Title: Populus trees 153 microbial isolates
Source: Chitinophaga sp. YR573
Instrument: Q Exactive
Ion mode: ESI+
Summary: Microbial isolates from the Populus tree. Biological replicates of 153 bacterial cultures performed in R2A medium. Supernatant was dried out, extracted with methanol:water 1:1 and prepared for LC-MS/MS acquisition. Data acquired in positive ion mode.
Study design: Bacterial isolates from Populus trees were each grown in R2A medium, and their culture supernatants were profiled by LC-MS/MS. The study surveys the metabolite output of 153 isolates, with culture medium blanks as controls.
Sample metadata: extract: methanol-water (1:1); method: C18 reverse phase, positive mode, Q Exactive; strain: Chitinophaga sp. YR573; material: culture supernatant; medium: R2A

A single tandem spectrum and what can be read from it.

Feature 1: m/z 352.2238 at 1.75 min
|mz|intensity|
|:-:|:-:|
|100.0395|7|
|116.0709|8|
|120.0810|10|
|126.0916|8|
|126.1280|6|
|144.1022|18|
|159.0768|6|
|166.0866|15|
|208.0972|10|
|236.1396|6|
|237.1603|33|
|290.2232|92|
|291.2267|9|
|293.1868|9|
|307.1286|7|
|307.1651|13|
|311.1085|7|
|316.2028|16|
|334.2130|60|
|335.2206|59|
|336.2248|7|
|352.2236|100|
Ion formula probably C18H30N3O4+. (p = 0.60).
Peak formulas, by exact mass: 352.2236 = precursor | 335.2206 = C18H29N3O3+• | 334.2130 = C18H28N3O3+ | 316.2028 = C18H26N3O2+ | 307.1651 = C16H23N2O4+ | 293.1868 = C16H25N2O3+ | 290.2232 = C17H28N3O+ | 237.1603 = C13H21N2O2+ | 236.1396 = C12H18N3O2+ | 208.0972 = C11H14NO3+ | 166.0866 = C9H12NO2+ | 159.0768 = C6H11N2O3+ | 144.1022 = C7H14NO2+ | 126.1280 = C8H16N+ | 126.0916 = C7H12NO+ | 116.0709 = C5H10NO2+ | 100.0395 = C4H6NO2+
